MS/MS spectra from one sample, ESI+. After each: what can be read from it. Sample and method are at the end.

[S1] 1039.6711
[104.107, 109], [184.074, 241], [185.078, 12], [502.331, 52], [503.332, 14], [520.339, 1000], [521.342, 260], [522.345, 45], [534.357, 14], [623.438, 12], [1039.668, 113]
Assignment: Tentative composition C52H101N2O14P2+. This scan alone may not settle the call. Some main peaks are unassigned, so the spectrum may be mixed. tR 6.3 min.

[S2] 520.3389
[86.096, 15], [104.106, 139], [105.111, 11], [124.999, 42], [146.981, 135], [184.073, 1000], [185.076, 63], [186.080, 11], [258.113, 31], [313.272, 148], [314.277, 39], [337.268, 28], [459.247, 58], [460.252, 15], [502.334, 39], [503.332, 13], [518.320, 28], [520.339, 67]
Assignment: A weak lead: LPC 18:2, C26H50NO7P, [M+H]+. tR 6.5 min.
Assigned peaks: 520.339 = precursor | 313.272 = C19H37O3+ | 184.073 = C5H15NO4P+ | 124.999 = C2H6O4P+ | 104.106 = C5H14NO+

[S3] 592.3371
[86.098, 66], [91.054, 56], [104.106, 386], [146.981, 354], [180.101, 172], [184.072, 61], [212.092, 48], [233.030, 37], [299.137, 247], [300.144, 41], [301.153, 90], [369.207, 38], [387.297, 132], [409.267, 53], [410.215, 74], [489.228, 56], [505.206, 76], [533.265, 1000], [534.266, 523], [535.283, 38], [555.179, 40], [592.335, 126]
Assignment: Ion formula C30H52NNaO7P+; adduct and structure open. tR 6.5 min.
Assigned peaks: 592.335 = precursor | 534.266 = C27H44NaO7P+• | 387.297 = C20H45NaO3P+ | 301.153 = C13H27NaO4P+ | 299.137 = C13H25NaO4P+ | 180.101 = C10H14NO2+ | 146.981 = C2H5NaO4P+ | 104.106 = C5H14NO+ | 91.054 = C7H7+

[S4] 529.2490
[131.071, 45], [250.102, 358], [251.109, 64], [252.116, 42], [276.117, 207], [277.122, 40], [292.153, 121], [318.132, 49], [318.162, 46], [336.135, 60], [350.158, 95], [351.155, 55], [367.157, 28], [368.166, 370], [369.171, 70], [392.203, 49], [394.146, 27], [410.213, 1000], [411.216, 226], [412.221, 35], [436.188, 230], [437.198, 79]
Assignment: Likely COC(=O)CC(O)CCn1c(-c2ccc(F)cc2)c(-c2ccccc2)c(C(=O)Nc2ccccc2)c1C(C)C (C32H33FN2O4, [M+H]+). tR 6.5 min.
Chance of each structure for C32H33FN2O4 [M+H]+: COC(=O)CC(O)CCn1c(-c2ccc(F)cc2)c(-c2ccccc2)c(C(=O)Nc2ccccc2)c1C(C)C: 76% | something else: 24%
Assigned peaks: 368.166 = C25H21FN2+• | 351.155 = C22H23O4+ | 336.135 = C24H18NO+ | 318.162 = C22H21FN+ | 292.153 = C16H22NO4+ | 276.117 = C19H15FN+ | 252.116 = C17H15FN+ | 250.102 = C17H13FN+

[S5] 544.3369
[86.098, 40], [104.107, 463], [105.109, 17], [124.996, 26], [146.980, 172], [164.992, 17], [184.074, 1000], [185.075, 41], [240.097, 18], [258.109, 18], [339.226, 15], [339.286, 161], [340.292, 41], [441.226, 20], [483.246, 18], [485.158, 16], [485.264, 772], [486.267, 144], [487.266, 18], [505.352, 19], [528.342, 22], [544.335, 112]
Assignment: Ion formula C26H52NNaO7P+; adduct and structure open. Another ion of the same compound would help confirm this. tR 6.7 min.

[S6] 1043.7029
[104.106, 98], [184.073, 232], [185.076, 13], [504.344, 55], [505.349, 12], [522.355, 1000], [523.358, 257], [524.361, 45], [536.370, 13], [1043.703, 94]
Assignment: Ion formula C52H105N2O14P2+; adduct and structure open. Some main peaks are unassigned, so the spectrum may be mixed. tR 6.7 min.

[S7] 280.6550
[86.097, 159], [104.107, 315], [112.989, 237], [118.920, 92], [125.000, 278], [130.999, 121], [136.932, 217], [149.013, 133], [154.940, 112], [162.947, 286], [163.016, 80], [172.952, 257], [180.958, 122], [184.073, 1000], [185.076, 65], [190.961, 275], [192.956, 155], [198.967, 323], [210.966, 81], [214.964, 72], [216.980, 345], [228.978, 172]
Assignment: No confident match or formula. tR 6.7 min.

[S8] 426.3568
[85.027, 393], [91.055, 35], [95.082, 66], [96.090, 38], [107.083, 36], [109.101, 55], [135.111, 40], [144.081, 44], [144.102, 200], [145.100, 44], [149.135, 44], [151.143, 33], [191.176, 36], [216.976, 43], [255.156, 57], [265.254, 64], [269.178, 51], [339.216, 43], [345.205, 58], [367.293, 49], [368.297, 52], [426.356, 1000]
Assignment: Ion formula C25H48NO4+; adduct and structure open. tR 6.8 min.

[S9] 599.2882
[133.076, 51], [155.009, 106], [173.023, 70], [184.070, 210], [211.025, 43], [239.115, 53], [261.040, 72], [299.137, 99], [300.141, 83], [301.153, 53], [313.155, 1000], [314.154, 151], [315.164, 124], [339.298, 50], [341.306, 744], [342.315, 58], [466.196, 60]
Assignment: Tentatively C=CC1=C(C)C(=Cc2[nH]c(Cc3[nH]c(C=C4NC(=O)C(C)=C4C=C)c(C)c3CCC(=O)O)c(CCC(=O)OC)c2C)NC1=O or a related isomer (C34H38N4O6, [M+H]+). Class: Tetrapyrroles and derivatives. tR 7.0 min.
Chance of each structure for C34H38N4O6 [M+H]+: C=CC1=C(C)C(=Cc2[nH]c(Cc3[nH]c(C=C4NC(=O)C(C)=C4C=C)c(C)c3CCC(=O)O)c(CCC(=O)OC)c2C)NC1=O: 17% | C=CC1=C(C)C(=O)NC1=Cc1[nH]c(C(C)c2[nH]c(C=C3NC(=O)C(C)=C3C=C)c(C)c2CCC(=O)O)c(CCC(=O)O)c1C: 10% | C=CC1=C(C)C(=Cc2[nH]c(Cc3[nH]c(C=C4NC(=O)C(C)=C4C=C)c(C)c3CCC(=O)OC)c(CCC(=O)O)c2C)NC1=O: 8% | C=CC1=C(C)C(=O)NC1=Cc1[nH]c(Cc2[nH]c(C=C3NC(=O)C(C)=C3C=C)c(C)c2CCC(=O)OC)c(CCC(=O)O)c1C: 5% | something else: 60%
Assigned peaks: 466.196 = C25H28N3O6+ | 315.164 = C13H23N4O5+ | 313.155 = C18H21N2O3+ | 301.153 = C17H21N2O3+ | 299.137 = C17H19N2O3+ | 184.070 = C7H10N3O3+ | 133.076 = C8H9N2+

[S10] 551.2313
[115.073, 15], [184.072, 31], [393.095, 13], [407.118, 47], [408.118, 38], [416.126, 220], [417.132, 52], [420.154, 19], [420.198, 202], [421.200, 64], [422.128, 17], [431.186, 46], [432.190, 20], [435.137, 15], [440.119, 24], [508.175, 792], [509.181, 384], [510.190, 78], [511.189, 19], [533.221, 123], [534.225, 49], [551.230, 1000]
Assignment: Ion C32H33FN2NaO4+, likely [M+Na]+ of C32H33FN2O4; structure open. Class: Pyrroles. Another ion of the same compound would help confirm this. tR 7.0 min.
Assigned peaks: 551.230 = precursor | 533.221 = C32H31FN2NaO3+ (H2O lost) | 508.175 = C29H26FN2NaO4+• | 431.186 = C28H25FN2Na+ | 408.118 = C24H19NNaO4+

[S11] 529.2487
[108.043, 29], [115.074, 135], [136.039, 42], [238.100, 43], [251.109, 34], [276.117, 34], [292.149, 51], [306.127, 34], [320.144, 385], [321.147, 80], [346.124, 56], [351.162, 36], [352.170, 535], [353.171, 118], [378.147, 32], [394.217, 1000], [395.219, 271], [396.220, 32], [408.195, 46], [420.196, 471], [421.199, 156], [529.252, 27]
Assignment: Ion C32H34FN2O4+, likely [M+H]+ of C32H33FN2O4; structure open. Class: Pyrroles. tR 7.0 min.
Chance of each structure for C32H33FN2O4 [M+H]+: COC(=O)CCCCn1c(-c2ccc(F)cc2)c(-c2ccccc2)c(C(=O)Nc2ccc(O)cc2)c1C(C)C (in silico): 11% | COC(=O)CCCCn1c(-c2ccc(F)cc2)c(-c2ccccc2)c(C(=O)Nc2ccccc2O)c1C(C)C (in silico): 4% | something else: 85%
Assigned peaks: 529.252 = precursor | 420.196 = C26H27FNO3+ | 352.170 = C22H23FNO2+ | 346.124 = C22H17FNO2+ | 320.144 = C21H19FNO+ | 292.149 = C20H19FN+ | 238.100 = C16H13FN+ | 115.074 = C6H11O2+

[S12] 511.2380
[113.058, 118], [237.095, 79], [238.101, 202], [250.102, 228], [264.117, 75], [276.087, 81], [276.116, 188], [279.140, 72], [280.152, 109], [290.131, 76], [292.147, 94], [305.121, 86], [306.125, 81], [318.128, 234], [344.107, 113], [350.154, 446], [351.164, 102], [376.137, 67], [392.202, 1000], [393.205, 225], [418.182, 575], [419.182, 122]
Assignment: Tentative composition C32H32FN2O3+. This scan alone may not settle the call. tR 7.1 min.
Chance of each structure: COC(=O)CC(O)CCn1c(-c2ccc(F)cc2)c(-c2ccccc2)c(C(=O)Nc2ccccc2)c1C(C)C as [M+H-H2O]+: 28% | CC(C)c1c(C(=O)Nc2ccccc2)c(-c2ccccc2)c(-c2ccc(F)cc2)n1CCC1CCC(=O)O1 as [M+H]+: 9% | something else: 63%
Assigned peaks: 418.182 = C29H23FN2+• | 392.202 = C25H27FNO2+ | 350.154 = C22H21FNO2+ | 344.107 = C22H15FNO2+ | 318.128 = C21H17FNO+ | 306.125 = C23H16N+ | 292.147 = C20H19FN+ | 290.131 = C20H17FN+ | 276.116 = C19H15FN+ | 264.117 = C18H15FN+ | 250.102 = C17H13FN+ | 238.101 = C16H13FN+ | 113.058 = C6H9O2+

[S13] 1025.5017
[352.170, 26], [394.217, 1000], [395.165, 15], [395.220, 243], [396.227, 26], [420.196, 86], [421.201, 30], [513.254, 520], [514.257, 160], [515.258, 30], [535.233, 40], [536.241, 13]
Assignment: Ion C64H67F2N4O6+, likely [2M+H]+ of C32H33FN2O3; structure open. Class: Pyrroles. Another ion of the same compound would help confirm this. tR 7.2 min.

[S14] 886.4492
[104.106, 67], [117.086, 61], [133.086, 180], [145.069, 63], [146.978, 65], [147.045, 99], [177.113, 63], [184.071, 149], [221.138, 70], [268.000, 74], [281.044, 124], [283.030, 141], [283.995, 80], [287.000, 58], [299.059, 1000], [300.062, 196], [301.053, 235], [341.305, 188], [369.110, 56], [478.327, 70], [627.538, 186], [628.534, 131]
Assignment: Likely siloxane background ion. tR 7.3 min.

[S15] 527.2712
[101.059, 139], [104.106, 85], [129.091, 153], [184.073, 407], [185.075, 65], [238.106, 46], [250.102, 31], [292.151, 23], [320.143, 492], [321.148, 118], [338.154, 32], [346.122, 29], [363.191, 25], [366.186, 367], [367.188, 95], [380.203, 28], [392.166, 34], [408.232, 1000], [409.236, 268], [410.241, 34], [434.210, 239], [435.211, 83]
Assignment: Fragments with one fitting formula: 129.091 C7H13O2+, 104.106 C5H14NO+. tR 7.4 min.

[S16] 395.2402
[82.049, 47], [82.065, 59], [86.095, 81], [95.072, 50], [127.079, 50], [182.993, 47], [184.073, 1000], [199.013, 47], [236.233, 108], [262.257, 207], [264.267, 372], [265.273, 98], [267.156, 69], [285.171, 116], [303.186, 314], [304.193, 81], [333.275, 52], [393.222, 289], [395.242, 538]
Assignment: Fragments with one fitting formula: 86.095 C5H12N+, 82.065 C5H8N+. tR 7.6 min.

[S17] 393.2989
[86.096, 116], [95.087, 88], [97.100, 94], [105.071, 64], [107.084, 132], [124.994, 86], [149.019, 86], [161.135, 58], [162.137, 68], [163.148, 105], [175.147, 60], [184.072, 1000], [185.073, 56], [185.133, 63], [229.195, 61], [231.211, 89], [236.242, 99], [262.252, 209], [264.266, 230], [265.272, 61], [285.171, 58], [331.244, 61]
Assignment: Fragments with one fitting formula: 163.148 C12H19+, 107.084 C8H11+, 97.100 C7H13+, 86.096 C5H12N+. tR 7.6 min.

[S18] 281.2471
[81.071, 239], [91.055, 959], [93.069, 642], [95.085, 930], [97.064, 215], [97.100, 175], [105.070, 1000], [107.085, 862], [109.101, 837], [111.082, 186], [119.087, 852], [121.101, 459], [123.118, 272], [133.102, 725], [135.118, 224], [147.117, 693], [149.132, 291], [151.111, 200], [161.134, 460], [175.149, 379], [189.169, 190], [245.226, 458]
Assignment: A weak lead: FA 18:2, C18H32O2, [M+H]+. tR 7.9 min.
Assigned peaks: 245.226 = C18H29+ (2 H2O lost) | 151.111 = C10H15O+ | 149.132 = C11H17+ | 147.117 = C11H15+ | 121.101 = C9H13+ | 109.101 = C8H13+ | 107.085 = C8H11+ | 105.070 = C8H9+ | 97.064 = C6H9O+ | 95.085 = C7H11+ | 93.069 = C7H9+

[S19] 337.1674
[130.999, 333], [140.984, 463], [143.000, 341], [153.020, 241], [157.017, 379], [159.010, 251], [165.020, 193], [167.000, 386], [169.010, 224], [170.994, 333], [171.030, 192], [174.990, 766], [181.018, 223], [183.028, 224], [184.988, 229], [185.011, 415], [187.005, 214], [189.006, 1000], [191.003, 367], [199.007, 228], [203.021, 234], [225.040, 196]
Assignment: Likely metal adduct ion. tR 7.9 min.

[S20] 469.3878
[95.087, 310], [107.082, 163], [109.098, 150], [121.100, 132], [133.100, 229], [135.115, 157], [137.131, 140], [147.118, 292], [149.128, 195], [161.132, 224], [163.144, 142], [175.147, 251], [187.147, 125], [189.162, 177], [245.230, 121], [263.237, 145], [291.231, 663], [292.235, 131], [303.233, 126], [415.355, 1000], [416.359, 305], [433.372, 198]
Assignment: Mass differences fit 3 H2O to 415.355. Fragments with one fitting formula: 161.132 C12H17+, 137.131 C10H17+, 133.100 C10H13+, 121.100 C9H13+. tR 8.3 min.

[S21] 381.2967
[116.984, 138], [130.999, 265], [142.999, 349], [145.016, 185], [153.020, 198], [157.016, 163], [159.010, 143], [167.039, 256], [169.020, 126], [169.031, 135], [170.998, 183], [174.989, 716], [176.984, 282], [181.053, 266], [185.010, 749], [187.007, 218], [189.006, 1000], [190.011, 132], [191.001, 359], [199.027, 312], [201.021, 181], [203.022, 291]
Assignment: Tentative composition C21H42NaO4+. Another ion of the same compound would help confirm this. Some main peaks are unassigned, so the spectrum may be mixed. tR 8.3 min.

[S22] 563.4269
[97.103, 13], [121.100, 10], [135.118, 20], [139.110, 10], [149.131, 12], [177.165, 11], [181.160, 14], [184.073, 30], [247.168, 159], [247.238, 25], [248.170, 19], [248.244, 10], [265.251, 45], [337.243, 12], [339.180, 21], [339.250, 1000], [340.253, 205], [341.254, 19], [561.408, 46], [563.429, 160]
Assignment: Tentative composition C32H60NaO6+. tR 8.4 min.
Assigned peaks: 563.429 = precursor | 265.251 = C18H33O+ | 247.168 = C16H23O2+

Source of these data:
Organism: Homo sapiens
Instrument: maXis
Material: plasma
Title: S aureus infection biomarkers
Tags: GNPS, Metabolomics, plasma, human
Repository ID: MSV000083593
